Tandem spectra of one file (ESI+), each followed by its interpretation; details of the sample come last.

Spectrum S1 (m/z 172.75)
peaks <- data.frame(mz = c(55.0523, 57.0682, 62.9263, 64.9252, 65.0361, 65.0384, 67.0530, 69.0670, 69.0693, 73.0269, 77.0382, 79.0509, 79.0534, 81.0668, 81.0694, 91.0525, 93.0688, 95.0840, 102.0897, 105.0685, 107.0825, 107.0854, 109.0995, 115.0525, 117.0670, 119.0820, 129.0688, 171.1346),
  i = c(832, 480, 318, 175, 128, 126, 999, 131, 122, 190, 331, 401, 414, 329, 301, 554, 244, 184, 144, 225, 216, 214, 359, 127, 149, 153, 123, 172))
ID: No formula scored well. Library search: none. Observed at 25.8 min.

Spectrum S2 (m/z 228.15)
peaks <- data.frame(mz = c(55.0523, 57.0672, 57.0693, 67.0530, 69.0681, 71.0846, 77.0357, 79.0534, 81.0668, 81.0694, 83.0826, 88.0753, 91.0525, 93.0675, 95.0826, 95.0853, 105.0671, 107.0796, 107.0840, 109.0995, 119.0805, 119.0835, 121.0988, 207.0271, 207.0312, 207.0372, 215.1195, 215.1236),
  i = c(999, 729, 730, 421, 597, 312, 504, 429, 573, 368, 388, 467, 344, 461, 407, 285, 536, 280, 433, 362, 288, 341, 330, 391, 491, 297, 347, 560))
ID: Small ions: 95.0853 C7H11+. No formula scored well. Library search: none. Observed at 25.8 min.

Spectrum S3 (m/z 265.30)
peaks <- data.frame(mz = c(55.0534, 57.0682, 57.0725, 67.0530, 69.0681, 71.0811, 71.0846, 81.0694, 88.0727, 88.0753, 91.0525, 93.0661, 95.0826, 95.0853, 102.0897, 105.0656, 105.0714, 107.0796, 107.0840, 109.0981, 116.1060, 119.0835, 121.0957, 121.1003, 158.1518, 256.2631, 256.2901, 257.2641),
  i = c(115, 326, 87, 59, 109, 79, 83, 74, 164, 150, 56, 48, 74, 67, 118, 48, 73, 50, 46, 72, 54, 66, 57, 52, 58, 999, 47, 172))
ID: No formula scored well. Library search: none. Observed at 25.8 min.

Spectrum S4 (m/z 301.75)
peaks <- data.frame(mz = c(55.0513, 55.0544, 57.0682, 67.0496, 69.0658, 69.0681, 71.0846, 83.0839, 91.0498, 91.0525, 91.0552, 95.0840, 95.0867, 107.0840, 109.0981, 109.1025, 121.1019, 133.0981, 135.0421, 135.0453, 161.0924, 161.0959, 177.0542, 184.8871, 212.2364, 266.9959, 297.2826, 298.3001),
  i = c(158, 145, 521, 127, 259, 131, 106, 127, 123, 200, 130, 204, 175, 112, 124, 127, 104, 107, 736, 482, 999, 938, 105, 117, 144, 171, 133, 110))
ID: Small ions: 55.0544 C4H7+. No formula scored well. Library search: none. Observed at 25.8 min.

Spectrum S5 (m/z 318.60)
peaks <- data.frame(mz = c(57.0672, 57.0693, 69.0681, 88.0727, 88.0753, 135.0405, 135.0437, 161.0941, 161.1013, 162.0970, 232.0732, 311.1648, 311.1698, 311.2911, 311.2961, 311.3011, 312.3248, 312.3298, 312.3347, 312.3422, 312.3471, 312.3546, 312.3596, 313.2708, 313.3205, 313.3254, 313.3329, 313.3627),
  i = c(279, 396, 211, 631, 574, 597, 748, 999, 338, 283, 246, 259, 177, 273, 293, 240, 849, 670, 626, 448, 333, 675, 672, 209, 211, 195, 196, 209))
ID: Small ions: 88.0753 C4H10NO+. No formula scored well. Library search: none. Observed at 25.8 min.

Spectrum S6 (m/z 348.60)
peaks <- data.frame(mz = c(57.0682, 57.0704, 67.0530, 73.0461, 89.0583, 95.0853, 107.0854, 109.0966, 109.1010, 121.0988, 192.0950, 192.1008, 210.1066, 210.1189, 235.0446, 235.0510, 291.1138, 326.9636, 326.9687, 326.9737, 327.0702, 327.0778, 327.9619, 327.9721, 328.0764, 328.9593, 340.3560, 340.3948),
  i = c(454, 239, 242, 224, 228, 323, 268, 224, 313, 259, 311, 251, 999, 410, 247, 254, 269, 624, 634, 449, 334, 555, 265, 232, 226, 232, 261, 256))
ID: Small ions: 109.1010 C8H13+, 107.0854 C8H11+, 95.0853 C7H11+, 57.0704 C4H9+. No formula scored well. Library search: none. Observed at 25.8 min.

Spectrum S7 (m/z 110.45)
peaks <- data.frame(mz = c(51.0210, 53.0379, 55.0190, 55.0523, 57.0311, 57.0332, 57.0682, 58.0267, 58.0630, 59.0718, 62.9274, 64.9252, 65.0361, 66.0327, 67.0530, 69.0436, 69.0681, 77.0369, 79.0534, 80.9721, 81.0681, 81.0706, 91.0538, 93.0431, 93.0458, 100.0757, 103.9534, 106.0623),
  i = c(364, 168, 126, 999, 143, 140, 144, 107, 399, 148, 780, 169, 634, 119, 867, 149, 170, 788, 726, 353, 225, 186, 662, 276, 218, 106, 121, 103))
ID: No formula scored well. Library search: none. Observed at 25.9 min.

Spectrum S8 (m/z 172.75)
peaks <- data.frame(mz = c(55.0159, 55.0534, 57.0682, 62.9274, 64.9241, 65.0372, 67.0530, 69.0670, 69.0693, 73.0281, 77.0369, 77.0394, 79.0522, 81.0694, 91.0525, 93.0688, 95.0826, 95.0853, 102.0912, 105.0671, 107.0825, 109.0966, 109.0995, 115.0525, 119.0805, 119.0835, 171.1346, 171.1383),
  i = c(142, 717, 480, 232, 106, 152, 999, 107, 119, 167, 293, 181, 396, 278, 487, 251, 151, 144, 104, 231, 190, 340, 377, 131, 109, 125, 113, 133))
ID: No formula scored well. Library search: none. Observed at 25.9 min.

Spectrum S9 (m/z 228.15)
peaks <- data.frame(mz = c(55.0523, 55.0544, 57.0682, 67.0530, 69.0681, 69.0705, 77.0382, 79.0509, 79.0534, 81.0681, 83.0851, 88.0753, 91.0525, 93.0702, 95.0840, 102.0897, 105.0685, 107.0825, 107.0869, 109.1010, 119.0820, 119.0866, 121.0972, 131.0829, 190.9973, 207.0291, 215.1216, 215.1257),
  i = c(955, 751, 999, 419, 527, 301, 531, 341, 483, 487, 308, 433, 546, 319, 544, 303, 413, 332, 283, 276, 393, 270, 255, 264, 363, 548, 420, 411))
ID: Small ions: 121.0972 C4H13N2O2+, 109.1010 C8H13+, 93.0702 C7H9+, 83.0851 C6H11+, 77.0382 C6H5+, 55.0544 C4H7+. No formula scored well. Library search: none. Observed at 25.9 min.

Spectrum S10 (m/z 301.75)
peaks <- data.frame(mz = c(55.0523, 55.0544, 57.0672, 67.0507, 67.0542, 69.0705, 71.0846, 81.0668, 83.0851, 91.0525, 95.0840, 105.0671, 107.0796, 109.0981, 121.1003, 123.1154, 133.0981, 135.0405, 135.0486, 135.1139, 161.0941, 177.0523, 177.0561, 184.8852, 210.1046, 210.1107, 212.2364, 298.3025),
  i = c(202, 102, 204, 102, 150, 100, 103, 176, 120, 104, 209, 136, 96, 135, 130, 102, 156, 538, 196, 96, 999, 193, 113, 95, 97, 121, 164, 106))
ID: Small ions: 83.0851 C6H11+, 67.0542 C5H7+, 55.0544 C4H7+. No formula scored well. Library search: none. Observed at 25.9 min.

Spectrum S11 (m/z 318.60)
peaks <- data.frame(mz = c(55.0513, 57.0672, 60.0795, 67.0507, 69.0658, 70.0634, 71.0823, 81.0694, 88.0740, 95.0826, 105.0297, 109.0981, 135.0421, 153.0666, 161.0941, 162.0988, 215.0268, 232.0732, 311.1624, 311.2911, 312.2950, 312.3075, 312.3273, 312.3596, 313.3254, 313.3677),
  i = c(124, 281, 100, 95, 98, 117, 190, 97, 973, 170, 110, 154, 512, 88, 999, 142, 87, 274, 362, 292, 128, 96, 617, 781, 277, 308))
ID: No formula scored well. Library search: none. Observed at 25.9 min.

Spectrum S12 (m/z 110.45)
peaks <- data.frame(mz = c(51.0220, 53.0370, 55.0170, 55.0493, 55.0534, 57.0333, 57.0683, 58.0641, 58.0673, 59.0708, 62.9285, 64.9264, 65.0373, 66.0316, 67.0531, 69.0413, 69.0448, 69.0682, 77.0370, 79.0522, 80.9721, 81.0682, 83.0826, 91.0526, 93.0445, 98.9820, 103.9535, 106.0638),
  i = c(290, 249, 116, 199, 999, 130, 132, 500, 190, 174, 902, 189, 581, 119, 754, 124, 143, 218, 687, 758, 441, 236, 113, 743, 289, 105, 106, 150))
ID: No formula scored well. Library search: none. Observed at 25.9 min.

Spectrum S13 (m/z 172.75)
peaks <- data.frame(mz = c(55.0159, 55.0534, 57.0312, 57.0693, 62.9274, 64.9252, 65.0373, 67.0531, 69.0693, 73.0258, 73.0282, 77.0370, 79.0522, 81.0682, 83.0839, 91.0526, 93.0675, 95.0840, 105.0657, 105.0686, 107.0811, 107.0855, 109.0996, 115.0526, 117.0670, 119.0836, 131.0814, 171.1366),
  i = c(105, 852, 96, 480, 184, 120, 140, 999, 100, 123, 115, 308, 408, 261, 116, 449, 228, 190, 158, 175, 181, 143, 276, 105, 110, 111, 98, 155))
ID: No formula scored well. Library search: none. Observed at 25.9 min.

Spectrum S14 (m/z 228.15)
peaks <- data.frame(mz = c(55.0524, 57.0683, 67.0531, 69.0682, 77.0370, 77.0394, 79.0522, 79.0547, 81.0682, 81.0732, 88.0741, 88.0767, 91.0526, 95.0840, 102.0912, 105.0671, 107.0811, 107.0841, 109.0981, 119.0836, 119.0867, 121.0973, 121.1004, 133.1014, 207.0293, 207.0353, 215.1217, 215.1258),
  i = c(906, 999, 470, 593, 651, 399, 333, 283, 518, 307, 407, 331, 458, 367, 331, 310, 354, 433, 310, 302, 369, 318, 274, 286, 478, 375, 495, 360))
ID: Small ions: 133.1014 C10H13+, 121.0973 C4H13N2O2+, 107.0811 C3H11N2O2+, 79.0547 C6H7+. No formula scored well. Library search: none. Observed at 25.9 min.

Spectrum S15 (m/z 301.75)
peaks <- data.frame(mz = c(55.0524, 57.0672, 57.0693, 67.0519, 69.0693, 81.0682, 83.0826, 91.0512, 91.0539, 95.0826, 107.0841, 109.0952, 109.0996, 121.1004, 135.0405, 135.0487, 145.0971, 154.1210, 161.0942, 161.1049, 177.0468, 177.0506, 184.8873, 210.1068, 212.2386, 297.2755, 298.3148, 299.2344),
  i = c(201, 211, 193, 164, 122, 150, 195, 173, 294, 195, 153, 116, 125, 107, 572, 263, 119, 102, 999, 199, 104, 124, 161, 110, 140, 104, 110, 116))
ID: Small ions: 91.0539 C7H7+. Often a marker: 91.0539 (benzyl or tropylium); isomers are possible. No formula scored well. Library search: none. Observed at 25.9 min.

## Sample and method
Organism listed for the study: Water
Run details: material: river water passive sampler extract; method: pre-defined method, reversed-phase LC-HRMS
